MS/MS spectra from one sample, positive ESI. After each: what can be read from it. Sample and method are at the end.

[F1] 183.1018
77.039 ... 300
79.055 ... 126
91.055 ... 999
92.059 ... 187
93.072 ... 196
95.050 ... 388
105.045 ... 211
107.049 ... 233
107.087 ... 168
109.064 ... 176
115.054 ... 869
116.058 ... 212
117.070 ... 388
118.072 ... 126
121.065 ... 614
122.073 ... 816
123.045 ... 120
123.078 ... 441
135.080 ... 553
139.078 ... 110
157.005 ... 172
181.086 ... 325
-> Main product ions: 121.065 C8H9O+, 115.054 C9H7+, 91.055 C7H7+. C10H15O3+; most likely C10H14O3 as [M+H]+. No structure assigned. Retention time: 160 s.
Structure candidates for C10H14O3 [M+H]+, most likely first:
Mephenesin, Cc1ccccc1OCC(O)CO (0.15)
other (0.85)

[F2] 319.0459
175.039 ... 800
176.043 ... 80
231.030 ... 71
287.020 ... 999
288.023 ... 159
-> Precursor loses CH4O to 287.020. Fragments: 231.030 C12H7O5+, 175.039 C10H7O3+. Tentatively Lateropyrone, COC(=O)c1oc(=O)c2c(O)c3c(=O)cc(C)oc3cc2c1O (C15H10O8, [M+H]+). Class: Benzopyrans. Retention time: 232 s.
Structure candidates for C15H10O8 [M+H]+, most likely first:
Lateropyrone, COC(=O)c1oc(=O)c2c(O)c3c(=O)cc(C)oc3cc2c1O (0.60)
COC(=O)c1c(C)c2c(=O)cc(O)c3c(O)oc(O)c(c1=O)c32 (0.25)
other (0.15)

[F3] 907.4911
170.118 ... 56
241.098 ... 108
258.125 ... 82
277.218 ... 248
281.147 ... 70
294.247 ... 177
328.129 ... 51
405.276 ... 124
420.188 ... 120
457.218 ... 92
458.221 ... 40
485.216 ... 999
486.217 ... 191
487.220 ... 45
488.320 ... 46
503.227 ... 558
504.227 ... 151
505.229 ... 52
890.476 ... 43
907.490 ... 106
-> Main product ions: 277.218 C18H29O2+, 258.125 C14H16N3O2+, 241.098 C14H13N2O2+, 170.118 C9H16NO2+. Tentatively Aselacin C, CCCCCC=CC=CC(=O)CCCCCCCC(=O)NC(CCC(N)=O)C(=O)NC1C(=O)NCCC(=O)NC(Cc2c[nH]c3ccccc23)C(=O)NC(CO)C(=O)NCC(=O)OC1C or a related isomer (C46H66N8O11, [M+H]+). Class: Peptidomimetics. Retention time: 279 s.
Structure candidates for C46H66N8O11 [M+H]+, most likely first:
Aselacin C, CCCCCC=CC=CC(=O)CCCCCCCC(=O)NC(CCC(N)=O)C(=O)NC1C(=O)NCCC(=O)NC(Cc2c[nH]c3ccccc23)C(=O)NC(CO)C(=O)NCC(=O)OC1C (0.51)
other (0.49)

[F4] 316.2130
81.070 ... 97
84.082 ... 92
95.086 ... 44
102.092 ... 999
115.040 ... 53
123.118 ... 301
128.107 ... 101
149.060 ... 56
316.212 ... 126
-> C16H30NO5+; most likely C16H29NO5 as [M+H]+. No structure assigned. Class: Fatty Acyls. Retention time: 138 s.
Structure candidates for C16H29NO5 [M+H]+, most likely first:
COC(=O)CCC(=O)OCCN1C(C)(C)CC(O)CC1(C)C (0.11)
CC1(C)CC(OC(=O)CCCC(=O)O)CC(C)(C)N1CCO (in silico) (0.03)
COC(=O)CCC(=O)OC1CC(C)(C)N(CCO)C(C)(C)C1 (in silico) (0.03)
other (0.83)

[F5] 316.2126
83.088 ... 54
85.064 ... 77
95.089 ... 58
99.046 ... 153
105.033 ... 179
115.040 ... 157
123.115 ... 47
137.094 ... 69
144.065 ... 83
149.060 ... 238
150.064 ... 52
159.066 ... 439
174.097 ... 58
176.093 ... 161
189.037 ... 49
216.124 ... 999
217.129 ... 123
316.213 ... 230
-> Fragment formulas: 216.124 C10H18NO4+, 159.066 C7H11O4+. Tentatively COC(=O)CCC(=O)OCCN1C(C)(C)CC(O)CC1(C)C (C16H29NO5, [M+H]+). Retention time: 88 s.
Structure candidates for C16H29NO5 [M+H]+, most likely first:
COC(=O)CCC(=O)OCCN1C(C)(C)CC(O)CC1(C)C (0.51)
C=C(CC(=O)OC)OOCCN1C(C)(C)CC(O)CC1(C)C (0.06)
COC(=O)CCC(=O)OCCN1C(C)(C)CCC(O)C1(C)C (0.03)
other (0.40)

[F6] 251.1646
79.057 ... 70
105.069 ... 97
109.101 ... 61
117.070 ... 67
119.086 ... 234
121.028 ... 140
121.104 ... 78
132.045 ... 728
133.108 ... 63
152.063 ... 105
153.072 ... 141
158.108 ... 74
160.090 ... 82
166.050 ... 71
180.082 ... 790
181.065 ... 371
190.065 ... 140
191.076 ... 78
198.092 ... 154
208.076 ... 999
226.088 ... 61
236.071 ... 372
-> Fragment formulas: 121.028 C7H5O2+, 119.086 C9H11+, 105.069 C8H9+. Best ion formula, uncertain: C15H23O3+. Much of the strong signal is not assigned to this ion. Retention time: 208 s.

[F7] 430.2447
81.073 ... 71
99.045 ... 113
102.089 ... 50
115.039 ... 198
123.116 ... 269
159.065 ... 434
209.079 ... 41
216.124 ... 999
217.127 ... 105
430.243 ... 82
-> Main product ions: 216.124 C10H18NO4+, 159.065 C7H11O4+, 123.116 C9H15+, 115.039 C5H7O3+, 99.045 C5H7O2+. Likely COC(=O)CCC(=O)OCCN1C(C)(C)CC(OC(=O)CCC(=O)OC)CC1(C)C (C21H35NO8, [M+H]+). Class: Carboxylic acids and derivatives. Retention time: 180 s.
Structure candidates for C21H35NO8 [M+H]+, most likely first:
COC(=O)CCC(=O)OCCN1C(C)(C)CC(OC(=O)CCC(=O)OC)CC1(C)C (0.77)
other (0.23)

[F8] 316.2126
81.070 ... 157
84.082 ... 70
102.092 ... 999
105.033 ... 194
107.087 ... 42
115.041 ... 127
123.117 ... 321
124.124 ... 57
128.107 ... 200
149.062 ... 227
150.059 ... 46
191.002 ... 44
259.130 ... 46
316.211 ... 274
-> Fragments: 123.117 C9H15+, 102.092 C5H12NO+. C16H30NO5+; most likely C16H29NO5 as [M+H]+. No structure assigned. Class: Fatty Acyls. Retention time: 133 s.
Structure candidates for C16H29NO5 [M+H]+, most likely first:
COC(=O)CCC(=O)OCCN1C(C)(C)CC(O)CC1(C)C (0.21)
COC(=O)CCC(=O)OC1CC(C)(C)N(CCO)C(C)(C)C1 (in silico) (0.06)
other (0.73)

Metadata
Instrument: impact HD
Run type: blank
Method: LC-MS/MS, Bruker impact HD
Project: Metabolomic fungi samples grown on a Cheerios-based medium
